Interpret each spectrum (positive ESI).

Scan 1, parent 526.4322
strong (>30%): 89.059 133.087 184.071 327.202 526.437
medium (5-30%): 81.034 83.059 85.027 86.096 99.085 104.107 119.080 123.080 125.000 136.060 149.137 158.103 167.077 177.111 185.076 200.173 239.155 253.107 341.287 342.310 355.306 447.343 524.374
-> Low-mass fragments fit 104.107 C5H14NO+, 89.059 C4H9O2+, 86.096 C5H12N+. Often a marker: 104.107 (choline), 89.059 (polyethylene glycol unit); isomers are possible. Observed at 214 s.

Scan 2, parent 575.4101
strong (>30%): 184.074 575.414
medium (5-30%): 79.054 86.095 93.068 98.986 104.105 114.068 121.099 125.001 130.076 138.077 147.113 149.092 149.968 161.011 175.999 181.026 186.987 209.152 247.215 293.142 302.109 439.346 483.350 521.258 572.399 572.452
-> Low-mass fragments fit 104.105 C5H14NO+, 86.095 C5H12N+. Observed at 215 s.

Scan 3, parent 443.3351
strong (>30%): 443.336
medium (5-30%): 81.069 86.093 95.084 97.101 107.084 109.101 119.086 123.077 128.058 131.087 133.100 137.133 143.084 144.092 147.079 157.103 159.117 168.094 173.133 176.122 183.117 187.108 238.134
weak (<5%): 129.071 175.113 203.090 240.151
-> Low-mass fragments fit 137.133 C10H17+, 109.101 C8H13+, 97.101 C7H13+. Observed at 217 s.

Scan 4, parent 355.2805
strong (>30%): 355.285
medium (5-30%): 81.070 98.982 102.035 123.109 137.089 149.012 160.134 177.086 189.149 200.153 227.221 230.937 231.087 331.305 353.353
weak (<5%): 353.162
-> Composition C21H39O4+; not identified further. A better scan would help confirm this. Observed at 218 s.

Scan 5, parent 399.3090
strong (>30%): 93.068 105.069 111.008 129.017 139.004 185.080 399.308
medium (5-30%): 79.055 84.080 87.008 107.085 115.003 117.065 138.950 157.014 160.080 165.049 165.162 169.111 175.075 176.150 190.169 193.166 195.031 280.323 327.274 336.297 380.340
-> Low-mass fragments fit 105.069 C8H9+, 87.008 C3H3O3+, 84.080 C5H10N+, 79.055 C6H7+. Often a marker: 84.080 (lysine or pipecolate immonium); isomers are possible. Observed at 219 s.

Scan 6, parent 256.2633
strong (>30%): 256.262 [C16H34NO+ (precursor)]
medium (5-30%): 84.085 88.074 [C4H10NO+] 102.089 [C5H12NO+]
weak (<5%): 81.069 [C6H9+] 83.082 86.066 97.101 [C7H13+] 98.054 102.135 103.051 128.103 131.119 155.088 241.182
-> Ion C16H34NO+, likely [M+H]+ of C16H33NO; structure open. (p = 0.90). Observed at 223 s.
Candidates for C16H33NO [M+H]+, with the chance of each: Palmitamide, CCCCCCCCCCCCCCCC(N)=O (0.13) | something else (0.87)

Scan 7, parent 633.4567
strong (>30%): 184.073 633.456 [C33H66N2O7P+ (precursor)]
medium (5-30%): 81.070 [C6H9+] 86.098 98.983 [H4O4P+] 109.100 [C8H13+] 124.999 185.077 341.300 [C21H41O3+]
weak (<5%): 110.063 117.057 125.063 146.096 [C10H12N+] 169.058 [C7H9N2O3+] 174.988 [C4H4N2O4P+] 189.043 206.129 217.143 225.100 261.158 263.163 268.276 282.285 311.318 407.276 439.361 [C22H52N2O4P+] 481.007 630.214
-> Tentatively the lipid LPC 25:3 or its isomer PC O-25:3 (C33H62NO7P, [M+NH4]+). A better scan would help confirm this. (p = 0.64). Observed at 225 s.

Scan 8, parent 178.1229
strong (>30%): 91.053 [C7H7+ (loss of C4H9NO)] 119.050
medium (5-30%): 92.057 110.061 [C6H8NO+ (loss of C5H8)] 112.955 136.092
-> Best ion formula, uncertain: C11H16NO+. A better scan would help confirm this. (p = 0.73). Observed at 225 s.

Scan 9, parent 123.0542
strong (>30%): 80.048 [C5H6N+ (loss of HNCO)] 96.042 [C5H6NO+ (loss of HCN)] 123.055 [C6H7N2O+ (precursor)]
medium (5-30%): 78.035 80.024 95.051 106.027 [C6H4NO+ (loss of NH3)] 107.055 119.957 121.065
weak (<5%): 80.109
-> Likely Nicotinamide, NC(=O)c1cccnc1 (C6H6N2O, [M+H]+). Likely class: Pyridines and derivatives. (p = 0.88). Observed at 227 s.
Candidates for C6H6N2O [M+H]+, with the chance of each: Nicotinamide, NC(=O)c1cccnc1 (0.88) | something else (0.12)

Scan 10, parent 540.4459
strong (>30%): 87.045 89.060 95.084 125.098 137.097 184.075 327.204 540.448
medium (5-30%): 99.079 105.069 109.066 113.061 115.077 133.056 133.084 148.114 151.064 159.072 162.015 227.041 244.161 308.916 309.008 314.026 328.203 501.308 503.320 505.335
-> Low-mass fragments fit 105.069 C8H9+, 89.060 C4H9O2+. Often a marker: 89.060 (polyethylene glycol unit); isomers are possible. Observed at 227 s.

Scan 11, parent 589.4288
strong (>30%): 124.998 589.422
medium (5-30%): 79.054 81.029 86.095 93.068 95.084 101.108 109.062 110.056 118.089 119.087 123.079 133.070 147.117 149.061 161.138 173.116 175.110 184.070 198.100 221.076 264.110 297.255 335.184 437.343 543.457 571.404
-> Low-mass fragments fit 161.138 C6H17N4O+, 101.108 C5H13N2+, 86.095 C5H12N+, 79.054 C6H7+. Often a marker: 86.095 (leucine or isoleucine immonium); isomers are possible. Observed at 228 s.

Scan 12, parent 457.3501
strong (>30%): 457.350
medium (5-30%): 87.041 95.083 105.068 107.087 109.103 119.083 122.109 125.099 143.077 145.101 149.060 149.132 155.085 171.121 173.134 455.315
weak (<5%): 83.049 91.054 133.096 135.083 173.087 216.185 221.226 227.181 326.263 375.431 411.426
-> Low-mass fragments fit 155.085 C12H11+, 149.132 C11H17+, 145.101 C11H13+, 91.054 C7H7+. Often a marker: 91.054 (benzyl or tropylium); isomers are possible. Observed at 231 s.

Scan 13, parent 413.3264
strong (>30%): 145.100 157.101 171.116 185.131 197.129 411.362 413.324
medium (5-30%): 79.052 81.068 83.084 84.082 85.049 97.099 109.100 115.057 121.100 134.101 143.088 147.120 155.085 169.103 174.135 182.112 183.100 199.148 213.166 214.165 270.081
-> Low-mass fragments fit 157.101 C12H13+, 155.085 C12H11+, 145.100 C11H13+, 83.084 C6H11+. Observed at 233 s.

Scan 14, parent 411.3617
strong (>30%): 79.052 [C6H7+] 81.069 [C6H9+] 93.068 [C7H9+] 95.085 [C7H11+] 105.069 [C8H9+] 119.087 129.067 [C10H9+] 143.085 [C11H11+] 145.099 [C11H13+] 147.118 155.084 [C12H11+] 156.086 157.098 159.118 168.094 169.102 171.117 [C13H15+] 173.129 182.110 183.114 [C14H15+] 185.130 [C14H17+] 195.113 197.132 [C15H17+] 211.147 [C16H19+] 237.163 391.328 393.344 411.360 [C29H47O+ (precursor)]
-> Best ion formula, uncertain: C29H47O+. Likely class: Steroids and steroid derivatives. (p = 0.86). Observed at 236 s.
Candidates for C29H46O [M+H]+, with the chance of each: 4,4-Dimethylcholesta-8,14,24-trienol, CC(C)=CCCC(C)C1CC=C2C3=C(CCC21C)C1(C)CCC(O)C(C)(C)C1CC3 (0.10) | 4alpha-methyl-5alpha-ergosta-8,14,24(28)-trien-3beta-ol, C=C(CCC(C)C1CC=C2C3=C(CCC21C)C1(C)CCC(O)C(C)C1CC3)C(C)C (0.07) | something else (0.83)

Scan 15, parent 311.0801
strong (>30%): 92.049 [C6H6N+] 95.085 [C7H11+] 108.044 [C6H6NO+] 156.075 [C6H10N3O2+]
medium (5-30%): 79.052 [C6H7+] 83.085 [C6H11+] 88.072 93.065 [C2H9N2O2+] 97.102 109.045 112.080 115.049 [C4H7N2O2+] 120.054 [C6H6N3+] 121.102 [C9H13+] 123.081 [C8H11O+] 126.055 [C6H8NO2+] 139.111 [C9H15O+] 146.104 148.084 156.012 172.046 195.955 219.216 230.957 245.100 [C12H13N4O2+ (loss of H2O2S)] 275.277 293.287 297.158
-> [M+H]+ of C12H14N4O4S; best candidate, uncertain: Sulfadimethoxine, COc1cc(NS(=O)(=O)c2ccc(N)cc2)nc(OC)n1. (p = 0.58). Observed at 258 s.
Candidates for C12H14N4O4S [M+H]+, with the chance of each: Sulfadimethoxine, COc1cc(NS(=O)(=O)c2ccc(N)cc2)nc(OC)n1 (0.58) | Sulfadoxine, COc1ncnc(NS(=O)(=O)c2ccc(N)cc2)c1OC (0.10) | sulphamoprine, COc1cc(OC)nc(NS(=O)(=O)c2ccc(N)cc2)n1 (0.04) | something else (0.28)

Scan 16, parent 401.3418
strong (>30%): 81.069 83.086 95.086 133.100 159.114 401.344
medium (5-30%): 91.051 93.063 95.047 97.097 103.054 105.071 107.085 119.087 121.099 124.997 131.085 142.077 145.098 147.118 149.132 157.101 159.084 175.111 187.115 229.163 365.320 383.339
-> Mass differences fit 2 H2O to 365.320. Low-mass fragments fit 149.132 C11H17+, 131.085 C10H11+, 103.054 C8H7+, 95.086 C7H11+, 83.086 C6H11+. Observed at 263 s.

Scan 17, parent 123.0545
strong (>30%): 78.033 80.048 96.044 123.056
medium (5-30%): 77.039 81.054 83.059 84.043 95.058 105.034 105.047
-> Tentative formulas, best first: C6H7N2O+, score 0.87. The first would be C6H6N2O as [M+H]+. Under C6H7N2O+: assigned ions: 96.044 C5H6NO+, 95.058 C5H7N2+, 84.043 C4H6NO+, 80.048 C5H6N+, 78.033 C5H4N+. Mass differences fit HCN to 96.044, CO to 95.058, HNCO to 80.048, CH3NO to 78.033. Observed at 269 s.

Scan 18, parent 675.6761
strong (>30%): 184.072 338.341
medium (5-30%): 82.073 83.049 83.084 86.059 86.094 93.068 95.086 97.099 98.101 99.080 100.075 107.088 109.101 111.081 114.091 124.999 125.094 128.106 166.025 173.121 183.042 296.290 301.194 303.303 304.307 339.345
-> Low-mass fragments fit 109.101 C8H13+, 97.099 C7H13+, 95.086 C7H11+, 86.059 C4H8NO+, 83.084 C6H11+. Observed at 289 s.

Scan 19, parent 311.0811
strong (>30%): 92.050 [C6H6N+] 93.052 108.043 [C6H6NO+] 110.062 141.049 156.077 173.059 311.082 [C12H15N4O4S+ (precursor)]
medium (5-30%): 81.049 83.085 [C6H11+] 85.039 [C3H5N2O+] 91.054 [C7H7+] 95.016 [C2H7O2S+] 109.048 121.063 [C8H9O+] 124.051 125.050 127.050 [C5H7N2O2+] 133.070 145.053 [C4H9N4S+] 156.012 172.069 [C6H10N3O3+] 181.091 187.145 197.045 199.940 218.029 245.097
-> [M+H]+ of C12H14N4O4S; best candidate, uncertain: Sulfadimethoxine, COc1cc(NS(=O)(=O)c2ccc(N)cc2)nc(OC)n1. Likely class: Benzene and substituted derivatives. (p = 0.58). Observed at 290 s.
Candidates for C12H14N4O4S [M+H]+, with the chance of each: Sulfadimethoxine, COc1cc(NS(=O)(=O)c2ccc(N)cc2)nc(OC)n1 (0.58) | Sulfadoxine, COc1ncnc(NS(=O)(=O)c2ccc(N)cc2)c1OC (0.09) | sulphamoprine, COc1cc(OC)nc(NS(=O)(=O)c2ccc(N)cc2)n1 (0.05) | something else (0.28)

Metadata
Organisms in the study include: Mus musculus, Trypanosoma cruzi
Acquired on: maXis
Project: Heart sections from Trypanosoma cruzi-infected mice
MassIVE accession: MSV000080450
